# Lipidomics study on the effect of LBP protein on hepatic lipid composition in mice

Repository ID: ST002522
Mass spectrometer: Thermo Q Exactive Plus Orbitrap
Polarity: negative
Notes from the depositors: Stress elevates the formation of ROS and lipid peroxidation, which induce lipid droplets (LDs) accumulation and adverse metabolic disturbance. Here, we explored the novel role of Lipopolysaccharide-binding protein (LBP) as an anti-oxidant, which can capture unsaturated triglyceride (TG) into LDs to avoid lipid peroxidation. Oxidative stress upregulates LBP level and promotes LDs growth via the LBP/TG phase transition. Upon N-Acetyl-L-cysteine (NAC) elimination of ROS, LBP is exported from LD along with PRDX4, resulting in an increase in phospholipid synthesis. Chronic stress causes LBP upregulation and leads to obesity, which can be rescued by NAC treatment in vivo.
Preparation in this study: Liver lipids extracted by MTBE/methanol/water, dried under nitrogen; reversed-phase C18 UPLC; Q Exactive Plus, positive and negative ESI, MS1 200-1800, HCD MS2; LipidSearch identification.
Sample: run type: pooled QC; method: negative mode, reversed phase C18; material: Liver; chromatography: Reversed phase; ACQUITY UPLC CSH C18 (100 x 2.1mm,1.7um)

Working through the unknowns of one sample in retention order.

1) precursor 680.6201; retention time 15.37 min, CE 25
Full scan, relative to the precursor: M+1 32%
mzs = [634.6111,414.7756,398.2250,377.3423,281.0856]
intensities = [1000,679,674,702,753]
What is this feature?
Ion formula C42H82NO5-; adduct and structure open.

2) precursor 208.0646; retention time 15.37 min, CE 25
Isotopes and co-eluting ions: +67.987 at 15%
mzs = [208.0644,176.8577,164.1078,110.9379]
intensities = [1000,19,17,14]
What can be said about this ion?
Best ion formula, uncertain: C7H14NO4S-. A better scan would help confirm this.

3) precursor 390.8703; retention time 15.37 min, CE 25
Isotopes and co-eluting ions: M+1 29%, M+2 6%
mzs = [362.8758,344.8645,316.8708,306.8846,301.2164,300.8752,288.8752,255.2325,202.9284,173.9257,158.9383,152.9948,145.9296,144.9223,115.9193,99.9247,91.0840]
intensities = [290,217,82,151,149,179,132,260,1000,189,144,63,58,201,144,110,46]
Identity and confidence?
Likely inorganic or metal-containing ion. Estimated probability 0.80.

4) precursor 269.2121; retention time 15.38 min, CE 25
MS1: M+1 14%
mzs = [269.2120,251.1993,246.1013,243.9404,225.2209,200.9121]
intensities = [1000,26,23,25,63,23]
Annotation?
Ion formula C16H29O3-; adduct and structure open. A better scan would help confirm this.

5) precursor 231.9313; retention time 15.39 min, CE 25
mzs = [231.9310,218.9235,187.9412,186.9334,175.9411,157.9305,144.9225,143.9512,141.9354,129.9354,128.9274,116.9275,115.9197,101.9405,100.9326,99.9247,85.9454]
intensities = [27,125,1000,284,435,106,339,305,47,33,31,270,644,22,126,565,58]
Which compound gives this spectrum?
Likely inorganic or metal-containing ion. Estimated probability 0.80.

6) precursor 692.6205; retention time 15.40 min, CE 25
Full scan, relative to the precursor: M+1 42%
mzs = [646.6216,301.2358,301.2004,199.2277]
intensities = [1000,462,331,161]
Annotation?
Best ion formula, uncertain: C43H82NO5-. A better scan would help confirm this.

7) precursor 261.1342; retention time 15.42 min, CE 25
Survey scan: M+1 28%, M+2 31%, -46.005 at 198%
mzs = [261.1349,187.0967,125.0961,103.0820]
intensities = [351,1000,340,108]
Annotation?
Best ion formula, uncertain: C12H21O6-. Estimated probability 0.77.
Peaks:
125.0961 = C8H13O- loss of C4H8O5
187.0967 = C9H15O4- loss of C3H6O2
261.1349 = precursor

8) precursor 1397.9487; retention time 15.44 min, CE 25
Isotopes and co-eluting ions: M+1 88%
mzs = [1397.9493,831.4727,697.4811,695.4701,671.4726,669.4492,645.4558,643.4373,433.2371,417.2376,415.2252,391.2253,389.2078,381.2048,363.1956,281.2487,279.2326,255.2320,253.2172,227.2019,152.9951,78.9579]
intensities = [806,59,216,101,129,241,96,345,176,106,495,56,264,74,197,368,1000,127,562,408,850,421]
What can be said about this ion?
A weak lead: CL 68:5, C77H140O17P2, [M-H]-. Estimated probability 0.53.
Peaks:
152.9951 = C3H6O5P-
227.2019 = C14H27O2-
253.2172 = C16H29O2-
255.2320 = C16H31O2-
279.2326 = C18H31O2-
281.2487 = C18H33O2-
363.1956 = C24H27O3-
381.2048 = C17H34O7P-
391.2253 = C19H36O6P-
415.2252 = C21H36O6P-
433.2371 = C28H33O4-
1397.9493 = precursor
